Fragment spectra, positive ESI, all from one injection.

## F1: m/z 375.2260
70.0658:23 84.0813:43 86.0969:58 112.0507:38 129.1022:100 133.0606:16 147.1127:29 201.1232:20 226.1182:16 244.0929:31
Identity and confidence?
By mass alone: 147.1127 C6H15N2O2+, 129.1022 C6H13N2O+, 112.0507 C4H6N3O+, 86.0969 C5H12N+, 84.0813 C5H10N+, 70.0658 C4H8N+. Often a marker: 86.0969 (leucine or isoleucine immonium), 84.0813 (lysine or pipecolate immonium), 70.0658 (proline immonium); isomers are possible. Observed at 50 s.

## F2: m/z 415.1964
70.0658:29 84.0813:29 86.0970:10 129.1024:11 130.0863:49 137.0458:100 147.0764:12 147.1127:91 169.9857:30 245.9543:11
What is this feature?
By mass alone: 147.1127 C6H15N2O2+, 147.0764 C5H11N2O3+, 130.0863 C6H12NO2+, 129.1024 C6H13N2O+, 86.0970 C5H12N+, 84.0813 C5H10N+, 70.0658 C4H8N+. Often a marker: 84.0813 (lysine or pipecolate immonium), 70.0658 (proline immonium); isomers are possible. Observed at 49 s.

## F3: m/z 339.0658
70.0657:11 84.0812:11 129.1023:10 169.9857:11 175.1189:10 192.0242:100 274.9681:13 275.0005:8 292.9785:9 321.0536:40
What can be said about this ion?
By mass alone: 129.1023 C6H13N2O+, 84.0812 C5H10N+, 70.0657 C4H8N+. Observed at 52 s.

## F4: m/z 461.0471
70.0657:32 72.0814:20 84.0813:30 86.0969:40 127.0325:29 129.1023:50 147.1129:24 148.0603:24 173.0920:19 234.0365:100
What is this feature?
By mass alone: 173.0920 C7H13N2O3+, 147.1129 C6H15N2O2+, 129.1023 C6H13N2O+, 86.0969 C5H12N+, 84.0813 C5H10N+, 72.0814 C4H10N+, 70.0657 C4H8N+. Often a marker: 86.0969 (leucine or isoleucine immonium), 84.0813 (lysine or pipecolate immonium), 70.0657 (proline immonium); isomers are possible. Observed at 54 s.

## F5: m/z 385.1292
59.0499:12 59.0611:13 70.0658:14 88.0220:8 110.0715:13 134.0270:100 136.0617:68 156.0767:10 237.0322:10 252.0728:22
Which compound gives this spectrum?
[M+H]+ of C14H20N6O5S; probably S-adenosylhomocysteine, Nc1ncnc2c1ncn2C1OC(CSCCC(N)C(=O)O)C(O)C1O or a near isomer. Observed at 56 s.
Annotated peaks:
  59.0499 C3H7O+
  59.0611 C2H7N2+
  70.0658 C4H8N+
  88.0220 C3H6NS+
  110.0715 C5H8N3+
  134.0270 C4H8NO2S+
  156.0767 C6H10N3O2+
  252.0728 C9H10N5O4+
Ranked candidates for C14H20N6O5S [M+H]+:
  S-adenosylhomocysteine, Nc1ncnc2c1ncn2C1OC(CSCCC(N)C(=O)O)C(O)C1O 31%
  none of these 69%

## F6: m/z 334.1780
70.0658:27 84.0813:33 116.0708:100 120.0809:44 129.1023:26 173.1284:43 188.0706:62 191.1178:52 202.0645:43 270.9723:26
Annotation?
By mass alone: 129.1023 C6H13N2O+, 120.0809 C8H10N+, 116.0708 C5H10NO2+, 84.0813 C5H10N+, 70.0658 C4H8N+. Often a marker: 120.0809 (phenylalanine immonium), 84.0813 (lysine or pipecolate immonium), 70.0658 (proline immonium); isomers are possible. Observed at 50 s.

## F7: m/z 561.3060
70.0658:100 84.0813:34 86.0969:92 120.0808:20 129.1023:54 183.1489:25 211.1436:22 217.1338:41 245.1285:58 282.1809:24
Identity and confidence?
By mass alone: 129.1023 C6H13N2O+, 120.0808 C8H10N+, 86.0969 C5H12N+, 84.0813 C5H10N+, 70.0658 C4H8N+. Often a marker: 120.0808 (phenylalanine immonium), 86.0969 (leucine or isoleucine immonium), 84.0813 (lysine or pipecolate immonium); isomers are possible. Tentative formulas, best first: C24H45N6O7S+ (93% of fragment height). Observed at 52 s.

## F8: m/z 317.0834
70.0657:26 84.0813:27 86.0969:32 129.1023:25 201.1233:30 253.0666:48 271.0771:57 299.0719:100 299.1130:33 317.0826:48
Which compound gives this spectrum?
By mass alone: 86.0969 C5H12N+, 84.0813 C5H10N+, 70.0657 C4H8N+. Often a marker: 86.0969 (leucine or isoleucine immonium), 84.0813 (lysine or pipecolate immonium), 70.0657 (proline immonium); isomers are possible. Observed at 56 s.

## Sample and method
Sample origin: Bathymodiolus azoricus
Mass spectrometer: Q Exactive
Study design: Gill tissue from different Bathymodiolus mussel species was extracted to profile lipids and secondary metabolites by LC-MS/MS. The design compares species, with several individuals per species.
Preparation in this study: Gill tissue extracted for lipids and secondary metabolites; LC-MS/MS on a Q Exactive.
Material: gill tissue
Study: Bathymodiolus comp
Accession: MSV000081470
